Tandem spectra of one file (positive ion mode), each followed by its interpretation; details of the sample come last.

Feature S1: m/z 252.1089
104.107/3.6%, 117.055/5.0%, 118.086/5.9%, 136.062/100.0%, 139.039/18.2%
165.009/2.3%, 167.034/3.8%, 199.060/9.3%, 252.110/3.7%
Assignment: Tentatively Deoxyadenosine, Nc1ncnc2c1ncn2C1CC(O)C(CO)O1 (C10H13N5O3, [M+H]+). Eluted at 24 s.
Structure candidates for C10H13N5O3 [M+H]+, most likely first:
  0.54 Deoxyadenosine, Nc1ncnc2c1ncn2C1CC(O)C(CO)O1
  0.05 5'-deoxyadenosine, CC1OC(n2cnc3c(N)ncnc32)C(O)C1O
  0.41 not listed
Peak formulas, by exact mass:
  252.110 C10H14N5O3+ (precursor)
  139.039 C7H7O3+ loss of C3H7N5
  136.062 C5H6N5+ loss of C5H8O3
  117.055 C5H9O3+ loss of C5H5N5

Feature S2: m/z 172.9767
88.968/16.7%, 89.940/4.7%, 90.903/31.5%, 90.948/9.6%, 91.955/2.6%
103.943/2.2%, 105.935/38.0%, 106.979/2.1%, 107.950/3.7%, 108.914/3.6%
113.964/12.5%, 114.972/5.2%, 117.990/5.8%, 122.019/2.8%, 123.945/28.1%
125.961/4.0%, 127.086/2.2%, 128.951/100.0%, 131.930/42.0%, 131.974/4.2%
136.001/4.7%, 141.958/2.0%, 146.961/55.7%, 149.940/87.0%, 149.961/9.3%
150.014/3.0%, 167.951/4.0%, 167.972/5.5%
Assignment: Reads as inorganic or metal-containing ion. Eluted at 25 s.

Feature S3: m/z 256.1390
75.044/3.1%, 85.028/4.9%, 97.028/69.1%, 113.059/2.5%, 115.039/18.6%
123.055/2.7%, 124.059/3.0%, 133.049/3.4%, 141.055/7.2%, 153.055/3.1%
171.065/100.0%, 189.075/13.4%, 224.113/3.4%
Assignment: C9H22NO7+; most likely C9H18O7 as [M+NH4]+. No structure assigned. Eluted at 25 s.
Peak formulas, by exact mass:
  189.075 C8H13O5+ loss of CH9NO2
  171.065 C8H11O4+ loss of CH11NO3
  141.055 C7H9O3+ loss of C2H13NO4
  115.039 C5H7O3+ loss of C4H15NO4
  97.028 C5H5O2+ loss of C4H17NO5
  85.028 C4H5O2+ loss of C5H17NO5

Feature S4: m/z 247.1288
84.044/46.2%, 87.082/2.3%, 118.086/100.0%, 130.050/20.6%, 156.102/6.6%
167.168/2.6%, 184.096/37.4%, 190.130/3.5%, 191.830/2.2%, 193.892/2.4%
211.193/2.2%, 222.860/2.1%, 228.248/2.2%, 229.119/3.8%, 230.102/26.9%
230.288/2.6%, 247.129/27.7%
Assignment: Likely gamma-glutamylvaline, CC(C)C(NC(=O)CCC(N)C(=O)O)C(=O)O (C10H18N2O5, [M+H]+). Class: Carboxylic acids and derivatives. Eluted at 28 s.
Structure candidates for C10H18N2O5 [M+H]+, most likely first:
  0.72 gamma-glutamylvaline, CC(C)C(NC(=O)CCC(N)C(=O)O)C(=O)O
  0.08 2-amino-5-[[(1S)-1-carboxybutyl]amino]-5-oxopentanoic acid, CCCC(NC(=O)CCC(N)C(=O)O)C(=O)O
  0.20 not listed
Peak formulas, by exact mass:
  247.129 C10H19N2O5+ (precursor)
  230.102 C10H16NO5+ loss of NH3
  184.096 C9H14NO3+ loss of CH5NO2
  156.102 C8H14NO2+ loss of C2H5NO3
  130.050 C5H8NO3+ loss of C5H11NO2
  118.086 C5H12NO2+ loss of C5H7NO3
  84.044 C4H6NO+ loss of C6H13NO4

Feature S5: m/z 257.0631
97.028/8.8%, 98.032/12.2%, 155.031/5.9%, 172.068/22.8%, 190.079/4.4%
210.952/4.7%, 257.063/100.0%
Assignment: C9H14NaO7+; most likely C9H14O7 as [M+Na]+. No structure assigned. Eluted at 28 s.

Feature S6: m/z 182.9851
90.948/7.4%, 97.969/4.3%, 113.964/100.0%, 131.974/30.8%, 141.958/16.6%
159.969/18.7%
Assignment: Reads as inorganic or metal-containing ion. Eluted at 28 s.

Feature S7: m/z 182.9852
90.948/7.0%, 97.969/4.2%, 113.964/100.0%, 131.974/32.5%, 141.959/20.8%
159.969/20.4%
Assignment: Reads as inorganic or metal-containing ion. Eluted at 69 s.

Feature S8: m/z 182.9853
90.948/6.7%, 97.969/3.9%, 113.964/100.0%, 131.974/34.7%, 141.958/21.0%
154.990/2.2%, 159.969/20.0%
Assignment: Reads as inorganic or metal-containing ion. Eluted at 127 s.

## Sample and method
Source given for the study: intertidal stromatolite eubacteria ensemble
Mass spectrometer: Q Exactive
Preparation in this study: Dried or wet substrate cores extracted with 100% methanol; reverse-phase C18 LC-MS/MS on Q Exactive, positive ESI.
Sample metadata: core depth: bottom; time: day 1; method: C18 reverse phase, positive ESI, Q Exactive; material: stromatolite substrate core; extract: methanol (100%); setting: Middle of pool
Data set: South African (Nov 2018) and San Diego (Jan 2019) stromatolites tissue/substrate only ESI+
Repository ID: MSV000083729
